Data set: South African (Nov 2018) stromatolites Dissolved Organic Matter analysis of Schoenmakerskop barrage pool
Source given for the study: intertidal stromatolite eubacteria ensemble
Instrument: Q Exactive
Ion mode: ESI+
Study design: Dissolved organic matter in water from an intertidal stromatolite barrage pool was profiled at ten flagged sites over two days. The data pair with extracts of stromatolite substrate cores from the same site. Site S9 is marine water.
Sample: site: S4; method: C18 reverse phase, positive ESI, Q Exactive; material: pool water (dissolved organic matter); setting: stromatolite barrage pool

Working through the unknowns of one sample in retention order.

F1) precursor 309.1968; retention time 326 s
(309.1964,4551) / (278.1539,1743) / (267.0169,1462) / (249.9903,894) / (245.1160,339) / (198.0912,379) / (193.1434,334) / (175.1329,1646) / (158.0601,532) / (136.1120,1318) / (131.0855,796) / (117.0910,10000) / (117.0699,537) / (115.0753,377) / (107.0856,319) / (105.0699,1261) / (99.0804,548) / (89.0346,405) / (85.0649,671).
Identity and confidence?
Mass differences fit CH5N to 278.1539. Small ions: 136.1120 C9H14N+, 131.0855 C10H11+, 117.0699 C9H9+, 105.0699 C8H9+, 99.0804 C6H11O+, 85.0649 C5H9O+. No formula scored well. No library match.

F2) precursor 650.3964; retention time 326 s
(219.1228,411) C10H19O5+ / (177.1124,328) / (133.0859,1808) C6H13O3+ / (131.0702,695) C6H11O3+ / (109.0647,467) C7H9O+ / (89.0598,3127) C4H9O2+ / (87.0441,10000) C4H7O2+.
Best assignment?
[M+NH4]+ of C28H56O15, probably CC(=O)OCCOCCOCCOCCOCCOCCOCCOCCOCCOCCOCCOCCOCCO. (p = 0.74).
Ranked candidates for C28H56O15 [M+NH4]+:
- CC(=O)OCCOCCOCCOCCOCCOCCOCCOCCOCCOCCOCCOCCOCCO, p=0.74
- something else, p=0.26

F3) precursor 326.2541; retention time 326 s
(309.2272,4011) C15H33O6+ loss of NH3 / (309.1327,308) / (291.1228,320) / (233.1735,492) / (193.1434,681) C9H21O4+ / (175.1329,2881) C9H19O3+ / (126.0913,433) / (117.0910,10000) C6H13O2+ / (115.0754,687) C6H11O2+ / (99.0804,424) C6H11O+.
Identity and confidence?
Tentatively PPG (5), CC(O)COC(C)COC(C)COC(C)COC(C)CO or a related isomer (C15H32O6, [M+NH4]+). Likely class: Organooxygen compounds. (p = 0.56).
Ranked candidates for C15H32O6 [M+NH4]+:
- PPG (5), CC(O)COC(C)COC(C)COC(C)COC(C)CO, p=0.33
- OCCCOCCCOCCCOCCCOCCCO, p=0.22
- CC(O)COCC(C)OCC(C)OCC(C)OCC(C)O (in silico), p=0.06
- CC(O)COC(C)COCC(C)OCC(C)OCC(C)O, p=0.04
- CC(O)COCC(C)OC(C)COCC(C)OC(C)CO, p=0.03
- something else, p=0.32

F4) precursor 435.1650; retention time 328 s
(435.1646,10000) precursor / (418.1451,2501) / (417.1948,4501) / (417.1465,7042) / (399.1888,2762) / (399.1383,3996) / (389.2064,2134) / (389.1578,4234) / (371.1863,4132) / (371.1491,4537) C21H23O6+ loss of CH2O2 + H2O / (357.1299,2063) / (353.1707,2561) / (353.1413,2793) / (343.1542,2947) C20H23O5+ loss of C2H4O4 / (329.1391,2994) C19H21O5+ / (325.1434,3069) C20H21O4+ / (311.1646,2420) C20H23O3+ / (311.1278,2886) C19H19O4+ / (297.1487,3074) C19H21O3+ / (283.1329,2235) C18H19O3+ / (269.1526,2069) C18H21O2+ / (269.1170,2085) C17H17O3+ / (241.1230,2256) C16H17O2+ / (225.1275,2238) C16H17O+ / (215.1067,2112) C14H15O2+ / (203.1067,2207) C13H15O2+ / (187.1113,2347) C13H15O+ / (177.0908,2056) C11H13O2+ / (175.1123,2313) C12H15O+ / (163.0754,2248) C10H11O2+ / (151.0753,2206) C9H11O2+ / (135.0805,2393) C9H11O+ / (123.0806,2841) C8H11O+ / (119.0854,2070) C9H11+ / (109.0648,2592) C7H9O+ / (95.0491,2130) C6H7O+.
Annotation?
Ion formula probably C22H27O9+. (p = 0.84)

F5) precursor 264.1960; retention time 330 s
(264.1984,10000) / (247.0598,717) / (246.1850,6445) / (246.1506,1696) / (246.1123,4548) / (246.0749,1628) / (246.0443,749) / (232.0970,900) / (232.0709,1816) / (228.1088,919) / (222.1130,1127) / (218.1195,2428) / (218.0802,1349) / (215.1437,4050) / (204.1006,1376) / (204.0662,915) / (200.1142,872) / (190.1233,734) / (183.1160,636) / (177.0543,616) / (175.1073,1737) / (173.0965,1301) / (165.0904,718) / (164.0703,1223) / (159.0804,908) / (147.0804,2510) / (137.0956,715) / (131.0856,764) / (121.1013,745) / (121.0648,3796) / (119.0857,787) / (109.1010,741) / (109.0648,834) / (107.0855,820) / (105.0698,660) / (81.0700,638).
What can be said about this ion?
Mass differences fit H2O to 246.1850. Small ions: 131.0856 C10H11+, 121.0648 C8H9O+, 119.0857 C9H11+, 109.1010 C8H13+, 109.0648 C7H9O+, 107.0855 C8H11+, 105.0698 C8H9+, 81.0700 C6H9+. No formula scored well. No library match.

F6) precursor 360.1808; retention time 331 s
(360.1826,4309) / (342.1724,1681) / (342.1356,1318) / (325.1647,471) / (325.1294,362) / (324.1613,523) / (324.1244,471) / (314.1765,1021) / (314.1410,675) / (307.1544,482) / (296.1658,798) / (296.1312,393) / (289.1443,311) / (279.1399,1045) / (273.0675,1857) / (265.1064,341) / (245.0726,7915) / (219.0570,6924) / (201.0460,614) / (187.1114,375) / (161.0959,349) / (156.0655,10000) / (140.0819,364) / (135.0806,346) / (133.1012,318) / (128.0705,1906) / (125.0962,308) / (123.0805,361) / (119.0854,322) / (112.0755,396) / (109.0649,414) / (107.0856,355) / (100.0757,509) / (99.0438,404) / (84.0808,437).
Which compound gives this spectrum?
Ion formula probably C20H26NO5+.

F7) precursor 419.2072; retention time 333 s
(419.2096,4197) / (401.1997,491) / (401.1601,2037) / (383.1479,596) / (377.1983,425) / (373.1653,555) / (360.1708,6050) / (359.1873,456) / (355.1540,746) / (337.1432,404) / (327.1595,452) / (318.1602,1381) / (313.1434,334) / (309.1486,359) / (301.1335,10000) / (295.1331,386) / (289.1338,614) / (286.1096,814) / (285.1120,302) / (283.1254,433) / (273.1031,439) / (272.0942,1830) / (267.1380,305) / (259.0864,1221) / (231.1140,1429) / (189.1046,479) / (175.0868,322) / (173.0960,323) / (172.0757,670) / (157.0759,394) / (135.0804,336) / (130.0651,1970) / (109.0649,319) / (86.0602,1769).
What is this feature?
Likely metal adduct ion. (p = 0.51)

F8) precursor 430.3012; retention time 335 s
(413.2744,1593) C19H41O9+ loss of NH3 / (177.1121,1526) C8H17O4+ / (175.1330,1450) C9H19O3+ / (133.0859,4753) C6H13O3+ / (131.1067,3550) C7H15O2+ / (117.0910,520) C6H13O2+ / (89.0598,10000) C4H9O2+ / (87.0805,1912) C5H11O+ / (87.0442,334).
Annotation?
[M+NH4]+ of C19H40O9; best candidate, uncertain: CCCOCCOCCOCCOCCOCCOCCOCCOCCO. (p = 0.55).
Ranked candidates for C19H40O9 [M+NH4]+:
- CCCOCCOCCOCCOCCOCCOCCOCCOCCO, p=0.55
- CC(C)OCCOCCOCCOCCOCCOCCOCCOCCO, p=0.07
- something else, p=0.38

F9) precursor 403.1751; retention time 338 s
(403.1761,10000) precursor / (385.2074,1705) / (385.1660,5710) / (385.1273,1803) / (367.1548,2692) C22H23O5+ loss of 2 H2O / (357.1712,2111) / (341.1783,1278) / (339.1594,3339) C21H23O4+ loss of CH2O2 + H2O / (339.1230,1430) C20H19O5+ loss of C2H8O2 / (325.1433,1734) C20H21O4+ loss of C2H6O3 / (321.1487,1738) C21H21O3+ loss of CH6O4 / (311.1640,1640) C20H23O3+ loss of C2H4O4 / (297.1491,1852) C19H21O3+ / (297.1122,1204) C18H17O4+ / (283.1333,1463) C18H19O3+ / (279.1379,1817) C19H19O2+ / (269.1175,1427) C17H17O3+ / (265.1227,1568) C18H17O2+ / (253.1232,1508) C17H17O2+ / (251.1451,1380) / (237.1286,1367) / (201.0911,2394) C13H13O2+ / (187.1111,1266) C13H15O+ / (187.0751,3070) C12H11O2+ / (173.0961,2944) C12H13O+ / (161.0962,2687) C11H13O+ / (159.0803,1517) C11H11O+ / (151.0752,1218) C9H11O2+ / (137.0960,1287) C9H13O+ / (135.0804,9716) C9H11O+ / (123.0802,1229) C8H11O+ / (109.0649,1512) C7H9O+ / (107.0854,1399) C8H11+ / (102.0549,4903) / (97.0647,1220) C6H9O+ / (95.0856,1509) C7H11+.
What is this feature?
C22H27O7+; most likely C22H26O7 as [M+H]+. No structure assigned. (p = 0.82)

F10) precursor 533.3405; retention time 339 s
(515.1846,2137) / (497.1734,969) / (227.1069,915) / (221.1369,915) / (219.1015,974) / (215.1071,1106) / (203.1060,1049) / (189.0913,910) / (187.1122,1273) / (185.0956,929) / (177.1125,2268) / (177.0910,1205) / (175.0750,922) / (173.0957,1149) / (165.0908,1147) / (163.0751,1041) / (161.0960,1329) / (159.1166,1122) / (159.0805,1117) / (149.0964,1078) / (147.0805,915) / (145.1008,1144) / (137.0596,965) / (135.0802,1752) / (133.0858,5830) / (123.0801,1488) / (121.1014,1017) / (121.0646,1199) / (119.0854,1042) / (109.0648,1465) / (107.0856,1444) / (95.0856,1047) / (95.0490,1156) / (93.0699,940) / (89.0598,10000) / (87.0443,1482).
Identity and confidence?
Small ions: 159.1166 C12H15+, 149.0964 C10H13O+, 145.1008 C11H13+, 135.0802 C9H11O+, 133.0858 C6H13O3+, 123.0801 C8H11O+, 121.0646 C8H9O+, 119.0854 C9H11+, 109.0648 C7H9O+, 107.0856 C8H11+, 95.0856 C7H11+, 95.0490 C6H7O+, 93.0699 C7H9+, 89.0598 C4H9O2+, 87.0443 C4H7O2+. Often a marker: 133.0858 (polyethylene glycol unit), 89.0598 (polyethylene glycol unit); isomers are possible. No formula scored well. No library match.

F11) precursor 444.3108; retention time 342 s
(444.3109,10000) precursor / (426.3000,1080) C27H40NO3+ loss of H2O / (426.1501,86) / (409.1882,103) / (409.1396,168) / (391.1814,117) / (391.1293,91) / (381.1533,104) / (363.1435,133) / (301.1790,244) C19H25O3+ / (283.1691,1185) C19H23O2+ / (265.1586,2461) / (250.1348,192) / (237.1642,123) C18H21+ / (237.1285,103) / (223.1125,99) C16H15O+ / (173.0961,150) C12H13O+ / (149.0958,80) / (126.1276,294) C8H16N+ / (124.1120,120) C8H14N+ / (123.0803,89) / (107.0852,75).
Identity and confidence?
C27H42NO4+; most likely C27H41NO4 as [M+H]+. No structure assigned. Likely class: Steroids and steroid derivatives. (p = 0.88)

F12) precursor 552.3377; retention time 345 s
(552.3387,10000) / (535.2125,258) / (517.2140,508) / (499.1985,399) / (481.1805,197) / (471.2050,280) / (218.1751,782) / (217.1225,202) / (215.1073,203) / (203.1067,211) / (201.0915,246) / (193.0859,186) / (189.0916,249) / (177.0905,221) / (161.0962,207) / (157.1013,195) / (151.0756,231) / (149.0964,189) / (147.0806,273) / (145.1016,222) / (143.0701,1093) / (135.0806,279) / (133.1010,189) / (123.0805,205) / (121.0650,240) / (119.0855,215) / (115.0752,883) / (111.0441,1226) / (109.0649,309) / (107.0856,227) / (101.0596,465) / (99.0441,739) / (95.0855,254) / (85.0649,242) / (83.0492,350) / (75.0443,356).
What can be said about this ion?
Tentative formulas, best first: C26H50NO11+, score 0.69. Assuming C26H50NO11+: fragments: 218.1751 C11H24NO3+, 217.1225 C14H17O2+, 215.1073 C14H15O2+, 203.1067 C13H15O2+, 201.0915 C13H13O2+, 193.0859 C11H13O3+, 189.0916 C12H13O2+, 177.0905 C11H13O2+, 161.0962 C11H13O+, 157.1013 C12H13+, 151.0756 C9H11O2+, 149.0964 C10H13O+, 147.0806 C10H11O+, 145.1016 C11H13+, 143.0701 C7H11O3+, 135.0806 C9H11O+, 133.1010 C10H13+, 123.0805 C8H11O+, 121.0650 C8H9O+, 119.0855 C9H11+, 115.0752 C6H11O2+, 111.0441 C6H7O2+, 109.0649 C7H9O+, 107.0856 C8H11+, 101.0596 C5H9O2+, 99.0441 C5H7O2+, 95.0855 C7H11+, 85.0649 C5H9O+, 83.0492 C5H7O+, 75.0443 C3H7O2+. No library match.

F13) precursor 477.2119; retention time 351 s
(477.2126,6104) precursor / (459.2022,10000) C25H31O8+ loss of H2O / (441.1929,2603) / (423.1790,1765) C25H27O6+ loss of 3 H2O / (413.1998,1655) / (395.1857,2852) C24H27O5+ loss of CH6O4 / (389.1588,1743) C21H25O7+ loss of C4H8O2 / (385.1642,9961) C22H25O6+ loss of C3H8O3 / (381.1709,1033) C23H25O5+ loss of C2H8O4 / (367.1535,6602) C22H23O5+ / (353.1387,1426) / (349.1440,1882) C22H21O4+ / (339.1590,2915) C21H23O4+ / (325.1443,825) C20H21O4+ / (321.1487,4133) / (311.1646,938) C20H23O3+ / (307.1333,961) / (303.1390,833) / (297.1127,1085) C18H17O4+ / (295.1699,827) C20H23O2+ / (293.1531,3118) C20H21O2+ / (281.1176,829) C18H17O3+ / (279.1383,1155) C19H19O2+ / (279.1022,1208) / (269.1178,1329) C17H17O3+ / (253.1223,811) C17H17O2+ / (253.0859,1632) C16H13O3+ / (251.1066,5684) C17H15O2+ / (225.0910,2854) C15H13O2+ / (187.0755,1464) C12H11O2+ / (175.0752,1543) C11H11O2+ / (173.0596,2153) C11H9O2+ / (159.0803,970) C11H11O+ / (151.0755,1068) C9H11O2+ / (147.0803,1213) C10H11O+ / (135.0807,833) C9H11O+.
What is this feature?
C25H33O9+; most likely C25H32O9 as [M+H]+. No structure assigned. (p = 0.89)

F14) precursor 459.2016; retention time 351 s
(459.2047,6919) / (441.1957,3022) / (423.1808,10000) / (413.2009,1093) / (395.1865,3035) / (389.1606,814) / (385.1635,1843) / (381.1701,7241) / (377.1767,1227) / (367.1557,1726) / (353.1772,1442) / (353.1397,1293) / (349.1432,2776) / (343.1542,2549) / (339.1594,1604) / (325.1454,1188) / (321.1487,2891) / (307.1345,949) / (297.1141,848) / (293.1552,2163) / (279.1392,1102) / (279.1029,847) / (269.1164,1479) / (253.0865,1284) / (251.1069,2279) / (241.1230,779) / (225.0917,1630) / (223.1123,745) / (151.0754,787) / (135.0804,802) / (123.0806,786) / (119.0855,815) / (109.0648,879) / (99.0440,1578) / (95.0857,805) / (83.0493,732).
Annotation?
Mass differences fit 2 H2O to 423.1808. Small ions: 151.0754 C9H11O2+, 135.0804 C9H11O+, 123.0806 C8H11O+, 119.0855 C9H11+, 109.0648 C7H9O+, 99.0440 C5H7O2+, 95.0857 C7H11+, 83.0493 C5H7O+. No formula scored well. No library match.

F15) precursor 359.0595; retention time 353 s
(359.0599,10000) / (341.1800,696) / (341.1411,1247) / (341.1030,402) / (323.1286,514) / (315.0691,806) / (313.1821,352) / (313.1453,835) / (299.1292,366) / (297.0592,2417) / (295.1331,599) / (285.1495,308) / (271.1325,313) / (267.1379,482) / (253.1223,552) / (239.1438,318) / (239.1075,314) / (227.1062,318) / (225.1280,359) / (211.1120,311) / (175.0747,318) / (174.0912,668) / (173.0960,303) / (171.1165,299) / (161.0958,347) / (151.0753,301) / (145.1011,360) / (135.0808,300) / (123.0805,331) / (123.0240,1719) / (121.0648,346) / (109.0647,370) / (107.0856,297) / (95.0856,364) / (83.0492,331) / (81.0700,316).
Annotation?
Ion formula probably C18H13ClFN2O3+. A better scan would help confirm this.
